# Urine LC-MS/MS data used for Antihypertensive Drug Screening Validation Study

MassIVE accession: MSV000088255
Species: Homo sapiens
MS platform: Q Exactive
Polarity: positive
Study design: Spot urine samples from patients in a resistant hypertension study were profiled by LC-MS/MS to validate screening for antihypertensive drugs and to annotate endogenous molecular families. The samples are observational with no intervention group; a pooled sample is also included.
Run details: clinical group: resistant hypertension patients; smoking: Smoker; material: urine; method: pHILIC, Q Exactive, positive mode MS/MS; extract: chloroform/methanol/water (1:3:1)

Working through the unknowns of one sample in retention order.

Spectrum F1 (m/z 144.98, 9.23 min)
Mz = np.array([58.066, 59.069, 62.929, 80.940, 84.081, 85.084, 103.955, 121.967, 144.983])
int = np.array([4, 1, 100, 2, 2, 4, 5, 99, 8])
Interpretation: Likely inorganic or metal-containing ion.

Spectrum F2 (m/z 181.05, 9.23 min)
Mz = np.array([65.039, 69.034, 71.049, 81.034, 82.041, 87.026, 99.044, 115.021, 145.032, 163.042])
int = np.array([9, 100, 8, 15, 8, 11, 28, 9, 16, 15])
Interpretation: Small ions: 99.044 C5H7O2+, 81.034 C5H5O+, 71.049 C4H7O+, 69.034 C4H5O+, 65.039 C5H5+.

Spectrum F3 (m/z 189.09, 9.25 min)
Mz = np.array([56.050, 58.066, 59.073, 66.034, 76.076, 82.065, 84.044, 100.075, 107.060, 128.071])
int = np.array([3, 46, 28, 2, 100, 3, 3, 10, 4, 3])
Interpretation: Small ions: 58.066 C3H8N+.

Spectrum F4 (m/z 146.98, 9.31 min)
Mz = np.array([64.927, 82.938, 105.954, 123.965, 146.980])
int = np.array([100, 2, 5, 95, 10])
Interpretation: Likely inorganic or metal-containing ion.

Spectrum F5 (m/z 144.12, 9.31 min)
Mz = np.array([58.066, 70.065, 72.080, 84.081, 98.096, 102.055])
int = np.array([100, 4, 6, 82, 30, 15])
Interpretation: Unknown.

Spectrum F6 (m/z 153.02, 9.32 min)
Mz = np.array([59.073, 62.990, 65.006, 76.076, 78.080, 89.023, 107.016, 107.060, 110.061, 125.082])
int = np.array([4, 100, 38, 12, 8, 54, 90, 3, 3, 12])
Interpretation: Small ions: 89.023 C3H5O3+.

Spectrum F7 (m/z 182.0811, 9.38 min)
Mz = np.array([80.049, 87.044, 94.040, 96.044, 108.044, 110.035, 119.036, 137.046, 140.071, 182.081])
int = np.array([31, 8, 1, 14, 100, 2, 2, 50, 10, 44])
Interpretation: Small ions: 137.046 C5H5N4O+, 108.044 C6H6NO+, 96.044 C5H6NO+, 87.044 C4H7O2+, 80.049 C5H6N+.

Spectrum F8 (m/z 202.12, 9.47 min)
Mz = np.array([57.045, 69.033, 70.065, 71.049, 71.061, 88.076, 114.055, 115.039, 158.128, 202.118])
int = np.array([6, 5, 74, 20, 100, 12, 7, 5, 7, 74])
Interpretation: Small ions: 115.039 C5H7O3+, 114.055 C5H8NO2+, 88.076 C4H10NO+, 71.061 C3H7N2+, 71.049 C4H7O+, 70.065 C4H8N+, 57.045 C2H5N2+. Possible markers: 70.065 (proline immonium).

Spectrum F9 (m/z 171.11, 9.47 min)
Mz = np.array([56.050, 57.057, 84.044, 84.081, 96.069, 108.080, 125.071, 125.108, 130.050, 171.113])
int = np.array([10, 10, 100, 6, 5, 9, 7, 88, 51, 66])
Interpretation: Small ions: 125.071 C6H9N2O+.

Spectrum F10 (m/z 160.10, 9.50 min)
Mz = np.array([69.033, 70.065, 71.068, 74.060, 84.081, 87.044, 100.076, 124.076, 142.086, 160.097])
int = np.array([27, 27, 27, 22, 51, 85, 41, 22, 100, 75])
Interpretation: No confident match or formula.

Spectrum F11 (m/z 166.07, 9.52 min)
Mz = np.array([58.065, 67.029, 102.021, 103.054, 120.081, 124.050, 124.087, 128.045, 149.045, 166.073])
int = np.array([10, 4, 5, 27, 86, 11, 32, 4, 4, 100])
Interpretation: Small ions: 120.081 C8H10N+, 103.054 C8H7+, 67.029 C3H3N2+, 58.065 C3H8N+. Possible markers: 120.081 (phenylalanine immonium).

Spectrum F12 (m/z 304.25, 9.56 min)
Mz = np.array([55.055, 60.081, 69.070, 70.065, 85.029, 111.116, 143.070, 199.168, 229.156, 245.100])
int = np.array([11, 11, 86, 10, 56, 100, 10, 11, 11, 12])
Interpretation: Small ions: 111.116 C8H15+, 85.029 C4H5O2+, 70.065 C4H8N+, 69.070 C5H9+, 60.081 C3H10N+, 55.055 C4H7+. Possible markers: 85.029 (the acylcarnitine marker).

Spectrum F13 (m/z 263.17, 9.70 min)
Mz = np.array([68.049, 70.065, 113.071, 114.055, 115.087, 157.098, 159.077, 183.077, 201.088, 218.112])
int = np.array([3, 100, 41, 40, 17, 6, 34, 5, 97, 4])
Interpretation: Small ions: 115.087 C5H11N2O+, 114.055 C5H8NO2+, 113.071 C5H9N2O+, 70.065 C4H8N+. Possible markers: 70.065 (proline immonium).

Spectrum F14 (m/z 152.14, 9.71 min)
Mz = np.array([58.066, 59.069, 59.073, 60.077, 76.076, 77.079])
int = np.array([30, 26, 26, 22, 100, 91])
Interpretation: Small ions: 76.076 C3H10NO+, 58.066 C3H8N+.

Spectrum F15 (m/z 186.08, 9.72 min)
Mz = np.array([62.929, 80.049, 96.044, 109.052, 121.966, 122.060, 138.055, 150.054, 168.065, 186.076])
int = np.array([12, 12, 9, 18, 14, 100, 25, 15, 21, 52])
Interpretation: Small ions: 80.049 C5H6N+.

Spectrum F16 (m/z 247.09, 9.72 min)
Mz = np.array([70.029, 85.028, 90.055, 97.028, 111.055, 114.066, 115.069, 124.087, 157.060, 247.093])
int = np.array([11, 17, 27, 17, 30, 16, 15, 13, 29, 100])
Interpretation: Small ions: 124.087 C6H10N3+, 114.066 C4H8N3O+, 111.055 C5H7N2O+, 90.055 C3H8NO2+, 70.029 C3H4NO+.

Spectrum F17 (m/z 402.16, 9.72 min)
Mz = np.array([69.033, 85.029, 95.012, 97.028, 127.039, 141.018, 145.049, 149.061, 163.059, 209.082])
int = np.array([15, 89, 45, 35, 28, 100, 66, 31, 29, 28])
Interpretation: Small ions: 127.039 C6H7O3+, 97.028 C5H5O2+, 95.012 C5H3O2+, 85.029 C4H5O2+, 69.033 C4H5O+.

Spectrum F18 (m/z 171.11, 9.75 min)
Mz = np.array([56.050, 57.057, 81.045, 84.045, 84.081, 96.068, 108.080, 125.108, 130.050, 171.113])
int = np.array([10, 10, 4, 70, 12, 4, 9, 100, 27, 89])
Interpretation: No confident match or formula.

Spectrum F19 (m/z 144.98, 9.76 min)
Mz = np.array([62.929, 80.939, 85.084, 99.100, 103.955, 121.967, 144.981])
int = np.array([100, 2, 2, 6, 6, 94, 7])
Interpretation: Likely inorganic or metal-containing ion.

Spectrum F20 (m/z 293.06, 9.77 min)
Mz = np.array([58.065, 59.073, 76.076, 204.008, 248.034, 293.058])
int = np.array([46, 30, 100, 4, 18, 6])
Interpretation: Small ions: 76.076 C3H10NO+, 58.065 C3H8N+.

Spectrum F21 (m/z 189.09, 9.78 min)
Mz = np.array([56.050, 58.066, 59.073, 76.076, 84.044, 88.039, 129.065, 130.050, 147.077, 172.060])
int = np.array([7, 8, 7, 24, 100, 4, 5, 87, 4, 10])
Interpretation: Small ions: 58.066 C3H8N+, 56.050 C3H6N+.

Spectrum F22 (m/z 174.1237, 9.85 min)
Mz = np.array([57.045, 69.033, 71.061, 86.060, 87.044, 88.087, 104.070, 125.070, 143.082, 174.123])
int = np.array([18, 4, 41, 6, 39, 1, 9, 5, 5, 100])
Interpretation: Small ions: 143.082 C6H11N2O2+, 104.070 C4H10NO2+, 87.044 C4H7O2+, 86.060 C4H8NO+, 71.061 C3H7N2+, 69.033 C4H5O+, 57.045 C2H5N2+.

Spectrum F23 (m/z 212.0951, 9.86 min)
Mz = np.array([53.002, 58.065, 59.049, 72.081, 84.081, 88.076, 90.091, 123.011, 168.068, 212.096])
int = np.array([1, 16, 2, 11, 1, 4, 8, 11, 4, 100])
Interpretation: Small ions: 90.091 C4H12NO+, 88.076 C4H10NO+, 72.081 C4H10N+, 59.049 C3H7O+, 58.065 C3H8N+.

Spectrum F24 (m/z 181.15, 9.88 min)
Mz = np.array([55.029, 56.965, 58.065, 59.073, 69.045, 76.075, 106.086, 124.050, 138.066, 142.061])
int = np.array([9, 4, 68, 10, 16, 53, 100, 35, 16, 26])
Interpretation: Not annotated.

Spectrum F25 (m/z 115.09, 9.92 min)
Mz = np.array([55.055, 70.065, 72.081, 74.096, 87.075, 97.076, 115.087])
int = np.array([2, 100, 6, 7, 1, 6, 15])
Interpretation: No confident match or formula.

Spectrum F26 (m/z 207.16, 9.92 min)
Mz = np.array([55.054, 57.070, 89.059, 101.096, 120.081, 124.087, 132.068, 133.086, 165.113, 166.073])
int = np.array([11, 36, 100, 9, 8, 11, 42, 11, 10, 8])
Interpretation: Small ions: 133.086 C6H13O3+, 124.087 C6H10N3+, 101.096 C6H13O+, 89.059 C4H9O2+, 57.070 C4H9+. Possible markers: 89.059 (polyethylene glycol unit).

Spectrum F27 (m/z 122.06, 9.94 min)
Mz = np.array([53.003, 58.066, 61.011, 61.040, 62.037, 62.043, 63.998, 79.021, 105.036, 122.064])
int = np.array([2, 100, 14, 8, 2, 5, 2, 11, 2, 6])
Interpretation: Small ions: 58.066 C3H8N+.

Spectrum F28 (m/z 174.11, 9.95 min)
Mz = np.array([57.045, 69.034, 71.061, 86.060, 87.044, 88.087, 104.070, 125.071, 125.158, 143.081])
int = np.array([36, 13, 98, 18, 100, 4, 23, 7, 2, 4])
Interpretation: Small ions: 104.070 C4H10NO2+.

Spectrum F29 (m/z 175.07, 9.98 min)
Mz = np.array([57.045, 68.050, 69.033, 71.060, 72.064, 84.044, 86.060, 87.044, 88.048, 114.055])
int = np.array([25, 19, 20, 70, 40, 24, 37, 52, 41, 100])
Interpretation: Small ions: 114.055 C5H8NO2+, 87.044 C4H7O2+, 86.060 C4H8NO+, 84.044 C4H6NO+, 71.060 C3H7N2+, 69.033 C4H5O+, 68.050 C4H6N+, 57.045 C2H5N2+. Possible markers: 84.044 (glutamate or glutamine fragment).

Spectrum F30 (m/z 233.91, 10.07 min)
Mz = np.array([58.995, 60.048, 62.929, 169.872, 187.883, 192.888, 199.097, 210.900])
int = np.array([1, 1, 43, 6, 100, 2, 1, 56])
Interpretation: Likely inorganic or metal-containing ion.

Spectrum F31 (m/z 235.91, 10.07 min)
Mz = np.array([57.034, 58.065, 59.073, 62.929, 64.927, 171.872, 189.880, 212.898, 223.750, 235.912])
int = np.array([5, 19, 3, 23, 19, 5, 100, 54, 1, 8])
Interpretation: Likely inorganic or metal-containing ion.

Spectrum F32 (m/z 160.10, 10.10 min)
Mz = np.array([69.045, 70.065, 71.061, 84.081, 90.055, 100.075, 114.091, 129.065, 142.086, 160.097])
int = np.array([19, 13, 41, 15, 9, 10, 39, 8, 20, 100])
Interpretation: Unknown.

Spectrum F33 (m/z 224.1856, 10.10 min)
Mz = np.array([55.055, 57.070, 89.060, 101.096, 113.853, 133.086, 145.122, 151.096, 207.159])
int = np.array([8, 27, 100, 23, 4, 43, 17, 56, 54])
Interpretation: Unknown.

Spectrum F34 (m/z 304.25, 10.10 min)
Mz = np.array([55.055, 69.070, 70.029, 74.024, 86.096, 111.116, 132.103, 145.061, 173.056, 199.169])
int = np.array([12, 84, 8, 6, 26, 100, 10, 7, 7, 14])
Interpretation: Small ions: 111.116 C8H15+, 86.096 C5H12N+, 74.024 C2H4NO2+, 70.029 C3H4NO+, 69.070 C5H9+, 55.055 C4H7+. Possible markers: 86.096 (leucine or isoleucine immonium).
